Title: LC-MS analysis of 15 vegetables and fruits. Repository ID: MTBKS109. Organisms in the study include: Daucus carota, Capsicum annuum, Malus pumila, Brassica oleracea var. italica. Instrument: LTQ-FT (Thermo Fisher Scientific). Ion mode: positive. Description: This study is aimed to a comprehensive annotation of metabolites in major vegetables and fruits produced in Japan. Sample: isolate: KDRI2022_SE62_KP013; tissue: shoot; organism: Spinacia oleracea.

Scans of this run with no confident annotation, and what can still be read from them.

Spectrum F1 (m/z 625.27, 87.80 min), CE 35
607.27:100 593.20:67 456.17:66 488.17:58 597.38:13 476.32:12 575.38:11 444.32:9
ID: Best ion formula, uncertain: C35H37N4O7+. This spectrum alone may not be enough to confirm it.

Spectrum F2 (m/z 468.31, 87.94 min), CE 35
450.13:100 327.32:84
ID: Best ion formula, uncertain: C22H47NO7P+. This spectrum alone may not be enough to confirm it.

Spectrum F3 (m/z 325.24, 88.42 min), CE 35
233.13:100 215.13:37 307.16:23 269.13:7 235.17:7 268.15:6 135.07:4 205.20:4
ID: Best ion formula, uncertain: C19H33O4+. This spectrum alone may not be enough to confirm it.

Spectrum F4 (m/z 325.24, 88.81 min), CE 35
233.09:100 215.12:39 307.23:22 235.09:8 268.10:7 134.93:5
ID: Best ion formula, uncertain: C19H33O4+. This spectrum alone may not be enough to confirm it.

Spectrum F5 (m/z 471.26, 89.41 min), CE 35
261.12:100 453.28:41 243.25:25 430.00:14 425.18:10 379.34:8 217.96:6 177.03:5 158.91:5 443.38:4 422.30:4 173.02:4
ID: Best ion formula, uncertain: C24H39O9+. This spectrum alone may not be enough to confirm it.

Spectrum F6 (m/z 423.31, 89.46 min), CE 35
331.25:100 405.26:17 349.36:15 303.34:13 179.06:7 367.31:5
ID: Best ion formula, uncertain: C25H43O5+. This spectrum alone may not be enough to confirm it.

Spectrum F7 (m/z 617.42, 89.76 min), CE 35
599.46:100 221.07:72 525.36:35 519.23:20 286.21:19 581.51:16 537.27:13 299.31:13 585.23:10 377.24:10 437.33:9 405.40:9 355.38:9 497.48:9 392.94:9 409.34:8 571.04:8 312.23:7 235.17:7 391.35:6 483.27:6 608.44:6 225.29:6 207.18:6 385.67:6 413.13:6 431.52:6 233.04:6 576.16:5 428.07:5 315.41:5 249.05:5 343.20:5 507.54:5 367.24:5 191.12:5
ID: Best ion formula, uncertain: C40H57O5+. This spectrum alone may not be enough to confirm it.

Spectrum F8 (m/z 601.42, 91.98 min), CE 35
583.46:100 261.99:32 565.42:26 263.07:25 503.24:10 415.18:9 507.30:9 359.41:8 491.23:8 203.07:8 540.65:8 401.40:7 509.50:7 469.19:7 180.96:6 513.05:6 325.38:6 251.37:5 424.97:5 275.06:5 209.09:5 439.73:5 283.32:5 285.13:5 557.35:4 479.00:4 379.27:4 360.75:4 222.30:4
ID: Best ion formula, uncertain: C40H57O4+. This spectrum alone may not be enough to confirm it.

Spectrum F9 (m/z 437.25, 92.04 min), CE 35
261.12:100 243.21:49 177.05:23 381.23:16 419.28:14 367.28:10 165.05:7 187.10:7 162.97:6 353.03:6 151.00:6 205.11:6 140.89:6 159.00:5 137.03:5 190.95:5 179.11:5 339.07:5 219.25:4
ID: Best ion formula, uncertain: C24H37O7+. This spectrum alone may not be enough to confirm it.

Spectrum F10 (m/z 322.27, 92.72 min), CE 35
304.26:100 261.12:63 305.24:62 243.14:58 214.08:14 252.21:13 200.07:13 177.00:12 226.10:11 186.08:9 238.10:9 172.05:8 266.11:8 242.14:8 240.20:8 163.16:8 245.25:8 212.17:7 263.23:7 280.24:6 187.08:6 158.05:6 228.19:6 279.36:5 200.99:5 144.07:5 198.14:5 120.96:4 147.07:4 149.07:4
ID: Best ion formula, uncertain: C20H36NO2+. This spectrum alone may not be enough to confirm it.

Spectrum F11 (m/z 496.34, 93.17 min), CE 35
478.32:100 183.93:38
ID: Best ion formula, uncertain: C24H51NO7P+. This spectrum alone may not be enough to confirm it.

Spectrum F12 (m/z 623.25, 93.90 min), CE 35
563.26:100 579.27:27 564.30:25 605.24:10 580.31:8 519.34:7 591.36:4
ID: Best ion formula, uncertain: C35H35N4O7+. This spectrum alone may not be enough to confirm it.

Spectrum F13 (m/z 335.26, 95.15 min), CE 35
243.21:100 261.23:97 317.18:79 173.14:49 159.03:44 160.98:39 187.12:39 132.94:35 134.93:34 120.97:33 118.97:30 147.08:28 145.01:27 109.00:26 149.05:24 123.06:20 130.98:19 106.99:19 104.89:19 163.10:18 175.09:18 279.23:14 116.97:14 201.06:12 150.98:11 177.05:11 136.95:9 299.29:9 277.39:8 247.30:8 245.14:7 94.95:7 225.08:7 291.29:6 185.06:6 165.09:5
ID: Best ion formula, uncertain: C21H35O3+. This spectrum alone may not be enough to confirm it.

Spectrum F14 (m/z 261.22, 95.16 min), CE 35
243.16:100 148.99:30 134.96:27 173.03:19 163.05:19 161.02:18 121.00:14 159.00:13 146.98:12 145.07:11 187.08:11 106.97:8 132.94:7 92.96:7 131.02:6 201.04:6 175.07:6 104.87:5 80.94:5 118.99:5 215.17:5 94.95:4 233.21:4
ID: Best ion formula, uncertain: C18H29O+. This spectrum alone may not be enough to confirm it.

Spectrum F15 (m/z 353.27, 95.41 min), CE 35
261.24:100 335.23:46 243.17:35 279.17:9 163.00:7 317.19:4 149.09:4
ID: Tentatively the lipid MG 18:3 (C21H36O4, [M+H]+). This spectrum alone may not be enough to confirm it.

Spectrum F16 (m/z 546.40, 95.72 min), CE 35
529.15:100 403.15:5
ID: Best ion formula, uncertain: C29H56NO8+. This spectrum alone may not be enough to confirm it.
